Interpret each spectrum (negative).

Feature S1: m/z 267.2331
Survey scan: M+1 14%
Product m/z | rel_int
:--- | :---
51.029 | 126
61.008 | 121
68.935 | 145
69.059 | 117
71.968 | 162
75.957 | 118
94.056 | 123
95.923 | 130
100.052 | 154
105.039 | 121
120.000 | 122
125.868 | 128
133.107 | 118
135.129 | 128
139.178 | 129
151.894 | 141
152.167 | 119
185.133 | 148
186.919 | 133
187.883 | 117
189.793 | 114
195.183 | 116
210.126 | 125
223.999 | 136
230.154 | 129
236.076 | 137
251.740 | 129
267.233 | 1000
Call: Best ion formula, uncertain: C17H31O2-. Some main peaks are unassigned, so the spectrum may be mixed. Elutes at 8.5 min. Collision energy 77.

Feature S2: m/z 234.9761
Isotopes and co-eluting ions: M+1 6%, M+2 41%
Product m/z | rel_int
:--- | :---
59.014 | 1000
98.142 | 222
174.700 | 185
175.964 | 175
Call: Reads as inorganic or metal-containing ion. This scan alone may not settle the call. Elutes at 8.5 min. Collision energy 77.

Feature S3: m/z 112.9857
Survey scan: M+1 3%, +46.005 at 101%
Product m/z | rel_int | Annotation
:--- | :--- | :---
41.441 | 97 | 
45.888 | 87 | 
68.996 | 1000 | CF3- (CO2 lost)
69.897 | 87 | 
Call: Tentatively Trifluoroacetic acid, O=C(O)C(F)(F)F (C2HF3O2, [M-H]-). Class: Carboxylic acids and derivatives. This scan alone may not settle the call. Elutes at 8.6 min. Collision energy 77.
Candidates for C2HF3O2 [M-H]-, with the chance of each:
  Trifluoroacetic acid, O=C(O)C(F)(F)F: 54%
  2,2-difluoro-2-hydroxyacetyl fluoride, O=C(F)C(O)(F)F: 10%
  3,3,4-trifluorodioxetane, FC1OOC1(F)F: 4%
  not listed: 32%

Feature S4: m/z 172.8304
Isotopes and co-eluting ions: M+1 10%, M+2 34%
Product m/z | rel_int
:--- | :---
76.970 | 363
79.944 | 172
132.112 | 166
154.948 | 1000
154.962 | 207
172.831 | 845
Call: Reads as inorganic or metal-containing ion. Elutes at 8.6 min. Collision energy 77.

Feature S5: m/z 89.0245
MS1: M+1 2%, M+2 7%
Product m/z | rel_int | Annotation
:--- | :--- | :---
41.003 | 74 | C2HO- (CH4O2 lost)
43.019 | 342 | C2H3O- (CH2O2 lost)
84.316 | 36 | 
89.025 | 1000 | C3H5O3- precursor
Call: Ion formula C3H5O3-; adduct and structure open. Elutes at 8.6 min. Collision energy 77.

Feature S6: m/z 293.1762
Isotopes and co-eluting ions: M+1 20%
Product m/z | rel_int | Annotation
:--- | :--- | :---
89.836 | 84 | 
220.147 | 490 | C14H20O2-•
221.155 | 1000 | C14H21O2- (C3H4O2 lost)
236.106 | 543 | C13H16O4-•
Call: Likely formula C17H26O4 ([M-H]-, ion C17H25O4-). Elutes at 8.6 min. Collision energy 77.
Candidates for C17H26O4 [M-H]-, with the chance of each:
  CC(C)(C)C1=CC(O)(CCC(=O)O)C=C(C(C)(C)C)C1=O: 36%
  CCOC(=O)C1=CC(O)(C(C)(C)C)C(=O)C(C(C)(C)C)=C1: 4%
  (3,5-ditert-butyl-4-hydroxyphenyl) 3-hydroxypropanoate, CC(C)(C)c1cc(OC(=O)CCO)cc(C(C)(C)C)c1O: 4%
  not listed: 56%

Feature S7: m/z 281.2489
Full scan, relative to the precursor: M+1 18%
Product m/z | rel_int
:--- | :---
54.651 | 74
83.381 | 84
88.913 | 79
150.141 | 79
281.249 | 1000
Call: Best ion formula, uncertain: C18H33O2-. This scan alone may not settle the call. Elutes at 8.6 min. Collision energy 77.

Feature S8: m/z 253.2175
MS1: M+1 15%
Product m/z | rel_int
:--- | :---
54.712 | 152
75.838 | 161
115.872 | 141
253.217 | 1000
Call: Ion formula C16H29O2-; adduct and structure open. This scan alone may not settle the call. Elutes at 8.6 min. Collision energy 77.

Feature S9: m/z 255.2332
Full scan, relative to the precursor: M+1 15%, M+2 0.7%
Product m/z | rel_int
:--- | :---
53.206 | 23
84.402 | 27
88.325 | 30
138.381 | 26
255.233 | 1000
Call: Best ion formula, uncertain: C16H31O2-. This scan alone may not settle the call. Elutes at 8.6 min. Collision energy 77.

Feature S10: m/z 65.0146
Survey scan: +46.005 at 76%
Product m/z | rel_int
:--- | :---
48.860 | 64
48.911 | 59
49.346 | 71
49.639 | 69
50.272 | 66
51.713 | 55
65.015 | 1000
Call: Ion formula C3HN2-; adduct and structure open. This scan alone may not settle the call. Elutes at 8.6 min. Collision energy 77.

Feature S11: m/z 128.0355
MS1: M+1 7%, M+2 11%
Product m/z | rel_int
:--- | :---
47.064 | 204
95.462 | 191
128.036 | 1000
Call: Best ion formula, uncertain: C5H6NO3-. This scan alone may not settle the call. Elutes at 8.6 min. Collision energy 77.

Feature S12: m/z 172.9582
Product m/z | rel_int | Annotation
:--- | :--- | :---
54.521 | 152 | 
68.173 | 137 | 
71.444 | 146 | 
76.970 | 358 | CHO2S- (CH4O3S lost)
154.948 | 1000 | C2H3O4S2- (H2O lost)
Call: Best ion formula, uncertain: C2H5O5S2-. This scan alone may not settle the call. The spectrum may be mixed. Elutes at 8.6 min. Collision energy 77.

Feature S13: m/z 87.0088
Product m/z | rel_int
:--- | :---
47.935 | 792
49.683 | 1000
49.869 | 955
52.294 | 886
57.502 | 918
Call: Best ion formula, uncertain: C3H3O3-. This scan alone may not settle the call. Some main peaks are unassigned, so the spectrum may be mixed. Elutes at 8.6 min. Collision energy 77.

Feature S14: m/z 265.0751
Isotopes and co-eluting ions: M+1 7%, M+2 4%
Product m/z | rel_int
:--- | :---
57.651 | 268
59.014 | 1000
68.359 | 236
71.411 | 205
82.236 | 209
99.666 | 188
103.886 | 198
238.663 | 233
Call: Best ion formula, uncertain: C10H17O6S-. This scan alone may not settle the call. Some main peaks are unassigned, so the spectrum may be mixed. Elutes at 8.6 min. Collision energy 77.

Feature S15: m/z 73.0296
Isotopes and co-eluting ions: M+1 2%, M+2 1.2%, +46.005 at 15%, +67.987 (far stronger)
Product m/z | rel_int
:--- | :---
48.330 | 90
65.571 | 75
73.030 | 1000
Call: Ion formula C3H5O2-; adduct and structure open. This scan alone may not settle the call. Elutes at 8.6 min. Collision energy 77.

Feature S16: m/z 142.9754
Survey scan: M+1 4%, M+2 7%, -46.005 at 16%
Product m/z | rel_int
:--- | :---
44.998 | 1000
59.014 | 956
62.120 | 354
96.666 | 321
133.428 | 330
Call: Probably not a sample metabolite as such: salt cluster ion, C3H4O4K-. Elutes at 8.6 min. Collision energy 77.

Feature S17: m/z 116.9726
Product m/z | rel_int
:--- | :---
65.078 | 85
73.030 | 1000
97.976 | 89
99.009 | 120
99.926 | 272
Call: No confident formula. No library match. The spectrum may be mixed. Elutes at 8.6 min. Collision energy 77.

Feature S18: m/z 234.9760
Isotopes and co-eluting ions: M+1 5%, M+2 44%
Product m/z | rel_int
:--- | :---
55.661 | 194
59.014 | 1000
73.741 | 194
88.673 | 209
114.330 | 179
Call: Reads as inorganic or metal-containing ion. This scan alone may not settle the call. Elutes at 8.6 min. Collision energy 77.

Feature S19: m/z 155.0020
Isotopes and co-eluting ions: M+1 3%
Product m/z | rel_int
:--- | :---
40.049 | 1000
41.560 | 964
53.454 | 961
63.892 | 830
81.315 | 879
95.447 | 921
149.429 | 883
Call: Best ion formula, uncertain: C3H7O5S-. This scan alone may not settle the call. Some main peaks are unassigned, so the spectrum may be mixed. Elutes at 8.6 min. Collision energy 77.

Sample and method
Sample origin: Escherichia coli
Acquired on: Thermo Orbitrap Exploris 240
Strain: clinical isolate
Time: 4 h
Material: bacterial cell pellet
Dose: 4x MIC
Dataset: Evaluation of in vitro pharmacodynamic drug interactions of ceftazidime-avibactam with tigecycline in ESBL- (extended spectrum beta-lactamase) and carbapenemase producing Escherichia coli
